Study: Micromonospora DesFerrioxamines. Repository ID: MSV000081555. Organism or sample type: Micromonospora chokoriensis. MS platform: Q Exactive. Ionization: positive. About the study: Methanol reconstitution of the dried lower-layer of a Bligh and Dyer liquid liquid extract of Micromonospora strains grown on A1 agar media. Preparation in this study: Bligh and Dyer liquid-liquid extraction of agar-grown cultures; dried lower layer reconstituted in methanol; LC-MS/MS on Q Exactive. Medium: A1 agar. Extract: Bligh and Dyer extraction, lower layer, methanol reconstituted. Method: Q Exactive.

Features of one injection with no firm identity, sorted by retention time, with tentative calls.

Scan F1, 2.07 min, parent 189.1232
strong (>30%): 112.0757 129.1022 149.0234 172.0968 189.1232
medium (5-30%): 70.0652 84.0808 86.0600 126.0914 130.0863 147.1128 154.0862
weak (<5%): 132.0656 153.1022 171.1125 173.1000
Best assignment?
Ion C8H17N2O3+, likely [M+H]+ of C8H16N2O3; structure open. (p = 0.90).
Fragment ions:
  70.0652 C4H8N+ loss of C4H9NO3
  84.0808 C5H10N+ loss of C3H7NO3
  86.0600 C4H8NO+ loss of C4H9NO2
  112.0757 C6H10NO+ loss of C2H7NO2
  126.0914 C7H12NO+ loss of CH5NO2
  129.1022 C6H13N2O+ loss of C2H4O2
  130.0863 C6H12NO2+ loss of C2H5NO
  147.1128 C6H15N2O2+ loss of C2H2O
  154.0862 C8H12NO2+ loss of H2O + NH3
  171.1125 C8H15N2O2+ loss of H2O
  172.0968 C8H14NO3+ loss of NH3
  189.1232 C8H17N2O3+ precursor
Structure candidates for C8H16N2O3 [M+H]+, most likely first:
  CC(=O)NCCCC(N)CC(=O)O, p=0.30
  N-alpha-acetyllysine, CC(=O)NC(CCCCN)C(=O)O, p=0.11
  none of these, p=0.59

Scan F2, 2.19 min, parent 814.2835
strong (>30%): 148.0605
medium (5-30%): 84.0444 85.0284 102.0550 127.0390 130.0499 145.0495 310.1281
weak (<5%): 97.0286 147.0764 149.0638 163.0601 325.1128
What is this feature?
Fragments with one fitting formula: 148.0605 C5H10NO4+, 145.0495 C6H9O4+, 130.0499 C5H8NO3+, 127.0390 C6H7O3+, 102.0550 C4H8NO2+, 85.0284 C4H5O2+, 84.0444 C4H6NO+.

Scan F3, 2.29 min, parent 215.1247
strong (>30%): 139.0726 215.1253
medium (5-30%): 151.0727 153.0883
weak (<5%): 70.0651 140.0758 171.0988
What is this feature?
Tentatively 2-N,4-N-bis(methoxymethyl)-1,3,5-triazine-2,4,6-triamine, COCNc1nc(N)nc(NCOC)n1 or a related isomer (C7H14N6O2, [M+H]+). (p = 0.51).
Structure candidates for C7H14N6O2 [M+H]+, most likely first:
  2-N,2-N-bis(methoxymethyl)-1,3,5-triazine-2,4,6-triamine, COCN(COC)c1nc(N)nc(N)n1, p=0.30
  2-N,4-N-bis(methoxymethyl)-1,3,5-triazine-2,4,6-triamine, COCNc1nc(N)nc(NCOC)n1, p=0.30
  none of these, p=0.40

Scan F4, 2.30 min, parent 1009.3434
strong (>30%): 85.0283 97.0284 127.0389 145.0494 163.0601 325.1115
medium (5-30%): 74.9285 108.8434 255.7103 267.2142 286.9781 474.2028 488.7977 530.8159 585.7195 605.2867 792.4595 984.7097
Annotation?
Fragments with one fitting formula: 163.0601 C6H11O5+, 145.0494 C6H9O4+, 127.0389 C6H7O3+, 97.0284 C5H5O2+, 85.0283 C4H5O2+.

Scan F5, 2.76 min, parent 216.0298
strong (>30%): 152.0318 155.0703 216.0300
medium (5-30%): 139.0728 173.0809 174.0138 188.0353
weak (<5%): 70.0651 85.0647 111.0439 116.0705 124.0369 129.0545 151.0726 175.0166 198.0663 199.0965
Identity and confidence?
Neutral losses: CO to 188.0353.

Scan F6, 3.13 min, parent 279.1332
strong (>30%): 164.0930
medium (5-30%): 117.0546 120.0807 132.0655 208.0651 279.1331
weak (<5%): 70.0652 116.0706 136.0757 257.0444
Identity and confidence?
Ion formula probably C14H19N2O4+. This spectrum alone may not be enough to confirm it.

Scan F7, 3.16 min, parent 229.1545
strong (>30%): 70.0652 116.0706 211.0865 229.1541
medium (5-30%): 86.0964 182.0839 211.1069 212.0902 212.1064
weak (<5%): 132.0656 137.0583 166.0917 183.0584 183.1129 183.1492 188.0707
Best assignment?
Ion C11H21N2O3+, likely [M+H]+ of C11H20N2O3; structure open.

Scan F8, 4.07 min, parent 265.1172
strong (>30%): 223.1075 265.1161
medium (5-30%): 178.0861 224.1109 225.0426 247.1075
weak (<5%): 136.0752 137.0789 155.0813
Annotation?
Tentative formulas, best first: C13H17N2O4+ (55% of fragment height). If right, neutral C13H16N2O4, [M+H]+. Under C13H17N2O4+: peaks explained: 247.1075 C13H15N2O3+, 223.1075 C11H15N2O3+, 178.0861 C10H12NO2+. Neutral losses: H2O to 247.1075, C2H2O to 223.1075.

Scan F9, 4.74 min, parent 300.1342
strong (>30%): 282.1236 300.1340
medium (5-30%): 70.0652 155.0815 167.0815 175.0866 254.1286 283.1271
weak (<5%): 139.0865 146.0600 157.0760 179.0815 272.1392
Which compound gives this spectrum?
Tentatively O=C1C2CC3(O)c4ccccc4NC3N2C(=O)C2CCCN12 or a related isomer (C16H17N3O3, [M+H]+). Likely class: Indoles and derivatives. (p = 0.51).
Fragment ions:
  70.0652 C4H8N+
  139.0865 C7H11N2O+ loss of C9H7NO2
  155.0815 C7H11N2O2+ loss of C9H7NO
  167.0815 C8H11N2O2+ loss of C8H7NO
  175.0866 C10H11N2O+ loss of C6H7NO2
  254.1286 C15H16N3O+ loss of CH2O2
  272.1392 C15H18N3O2+ loss of CO
  282.1236 C16H16N3O2+ loss of H2O
  300.1340 C16H18N3O3+ precursor
Structure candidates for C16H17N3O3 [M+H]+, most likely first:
  O=C1C2CC3(O)c4ccccc4NC3N2C(=O)C2CCCN12, p=0.51
  none of these, p=0.49

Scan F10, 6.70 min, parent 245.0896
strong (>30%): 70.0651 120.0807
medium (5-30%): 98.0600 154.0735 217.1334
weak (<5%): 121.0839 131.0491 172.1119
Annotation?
Fragments with one fitting formula: 120.0807 C8H10N+, 98.0600 C5H8NO+, 70.0651 C4H8N+.

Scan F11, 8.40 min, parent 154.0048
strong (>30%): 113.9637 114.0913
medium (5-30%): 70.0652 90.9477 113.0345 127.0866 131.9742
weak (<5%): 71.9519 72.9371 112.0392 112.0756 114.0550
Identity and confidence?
Not annotated.

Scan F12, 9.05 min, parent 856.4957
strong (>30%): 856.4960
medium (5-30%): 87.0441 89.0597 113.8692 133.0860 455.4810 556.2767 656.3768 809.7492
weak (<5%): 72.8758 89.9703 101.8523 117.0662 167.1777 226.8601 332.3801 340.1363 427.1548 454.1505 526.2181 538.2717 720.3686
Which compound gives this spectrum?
Fragments with one fitting formula: 133.0860 C6H13O3+, 117.0662 C4H9N2O2+, 89.0597 C4H9O2+, 87.0441 C4H7O2+.

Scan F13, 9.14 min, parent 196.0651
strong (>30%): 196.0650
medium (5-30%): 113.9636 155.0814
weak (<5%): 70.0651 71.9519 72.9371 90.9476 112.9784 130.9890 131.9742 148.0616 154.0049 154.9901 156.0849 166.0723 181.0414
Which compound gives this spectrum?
Fragments with one fitting formula: 148.0616 C6H6N5+.

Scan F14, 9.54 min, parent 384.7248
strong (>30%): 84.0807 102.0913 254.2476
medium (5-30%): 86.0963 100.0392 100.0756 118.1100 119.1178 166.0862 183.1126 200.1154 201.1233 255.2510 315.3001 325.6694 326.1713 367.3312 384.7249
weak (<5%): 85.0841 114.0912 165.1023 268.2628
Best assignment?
Fragments with one fitting formula: 119.1178 C5H15N2O+, 102.0913 C5H12NO+, 100.0756 C5H10NO+, 100.0392 C4H6NO2+, 86.0963 C5H12N+, 84.0807 C5H10N+.

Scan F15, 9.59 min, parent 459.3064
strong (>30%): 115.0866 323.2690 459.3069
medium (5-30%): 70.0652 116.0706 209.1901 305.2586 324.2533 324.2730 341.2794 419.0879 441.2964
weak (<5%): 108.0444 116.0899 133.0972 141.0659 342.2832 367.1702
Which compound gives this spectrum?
Ion formula probably C23H43N2O7+. (p = 0.66).
Fragment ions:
  70.0652 C4H8N+
  115.0866 C5H11N2O+
  116.0706 C5H10NO2+
  209.1901 C14H25O+
  305.2586 C19H33N2O+ loss of C4H10O6
  323.2690 C19H35N2O2+ loss of C4H8O5
  324.2533 C19H34NO3+ loss of C4H9NO4
  341.2794 C19H37N2O3+ loss of C4H6O4
  441.2964 C23H41N2O6+ loss of H2O
  459.3069 C23H43N2O7+ precursor

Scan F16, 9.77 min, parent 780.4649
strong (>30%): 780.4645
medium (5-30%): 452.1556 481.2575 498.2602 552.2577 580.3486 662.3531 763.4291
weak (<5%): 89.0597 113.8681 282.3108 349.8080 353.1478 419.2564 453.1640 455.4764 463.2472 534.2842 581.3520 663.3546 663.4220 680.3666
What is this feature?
Fragments with one fitting formula: 89.0597 C4H9O2+.

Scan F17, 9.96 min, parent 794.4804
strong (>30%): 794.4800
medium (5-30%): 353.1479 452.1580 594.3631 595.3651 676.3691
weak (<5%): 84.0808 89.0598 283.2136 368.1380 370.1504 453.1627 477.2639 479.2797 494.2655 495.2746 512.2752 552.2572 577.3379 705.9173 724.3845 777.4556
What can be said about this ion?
Neutral losses: NH3 to 777.4556. Fragments with one fitting formula: 89.0598 C4H9O2+, 84.0808 C5H10N+.

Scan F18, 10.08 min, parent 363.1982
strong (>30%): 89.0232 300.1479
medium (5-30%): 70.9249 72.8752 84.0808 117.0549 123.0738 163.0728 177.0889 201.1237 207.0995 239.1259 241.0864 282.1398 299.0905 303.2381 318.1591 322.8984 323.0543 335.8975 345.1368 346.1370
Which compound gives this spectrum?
Fragments with one fitting formula: 117.0549 C5H9O3+, 89.0232 C3H5O3+, 84.0808 C5H10N+.

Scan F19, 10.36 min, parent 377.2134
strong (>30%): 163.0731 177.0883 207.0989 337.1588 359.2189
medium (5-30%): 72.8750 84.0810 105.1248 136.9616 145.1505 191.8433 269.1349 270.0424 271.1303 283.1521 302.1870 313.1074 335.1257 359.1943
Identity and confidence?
Tentatively COCN(CO)c1nc(N(COC)COC)nc(N(COC)COC)n1 (C14H28N6O6, [M+H]+). (p = 0.70).
Fragment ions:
  84.0810 C5H10N+
  163.0731 C6H7N6+
  177.0883 C7H9N6+
  207.0989 C8H11N6O+ loss of C6H18O5
  283.1521 C11H19N6O3+ loss of C3H10O3
Structure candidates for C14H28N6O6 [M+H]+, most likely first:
  COCN(CO)c1nc(N(COC)COC)nc(N(COC)COC)n1, p=0.70
  none of these, p=0.30

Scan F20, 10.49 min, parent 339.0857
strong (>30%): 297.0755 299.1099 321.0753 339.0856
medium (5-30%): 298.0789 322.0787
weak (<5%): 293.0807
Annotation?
Tentatively Rabelomycin, CC1(O)CC(=O)c2c(cc(O)c3c2C(=O)c2cccc(O)c2C3=O)C1 or a related isomer (C19H14O6, [M+H]+). Likely class: Angucyclines. (p = 0.58).
Fragment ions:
  297.0755 C17H13O5+ loss of C2H2O
  321.0753 C19H13O5+ loss of H2O
  339.0856 C19H15O6+ precursor
Structure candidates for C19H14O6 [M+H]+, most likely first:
  Rabelomycin, CC1(O)CC(=O)c2c(cc(O)c3c2C(=O)c2cccc(O)c2C3=O)C1, p=0.16
  none of these, p=0.84

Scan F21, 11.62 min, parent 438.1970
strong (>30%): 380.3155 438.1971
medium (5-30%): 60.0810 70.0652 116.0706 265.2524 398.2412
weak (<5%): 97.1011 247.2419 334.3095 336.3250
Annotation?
Fragments with one fitting formula: 116.0706 C5H10NO2+, 70.0652 C4H8N+, 60.0810 C3H10N+.

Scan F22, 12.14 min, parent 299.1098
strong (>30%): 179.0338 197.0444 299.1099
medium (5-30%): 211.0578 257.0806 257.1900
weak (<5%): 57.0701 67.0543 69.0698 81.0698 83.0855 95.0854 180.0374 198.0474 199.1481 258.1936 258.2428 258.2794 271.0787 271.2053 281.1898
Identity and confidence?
Tentatively Triethyl citrate, CCOC(=O)CC(O)(CC(=O)OCC)C(=O)OCC (C12H20O7, [M+Na]+). (p = 0.58).
Fragment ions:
  95.0854 C7H11+
  179.0338 C9H7O4+ loss of C3H13NaO3
  197.0444 C9H9O5+ loss of C3H11NaO2
  211.0578 C8H12NaO5+ loss of C4H8O2
  299.1099 C12H20NaO7+ precursor
Structure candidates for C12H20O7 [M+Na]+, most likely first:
  Triethyl citrate, CCOC(=O)CC(O)(CC(=O)OCC)C(=O)OCC, p=0.58
  none of these, p=0.42
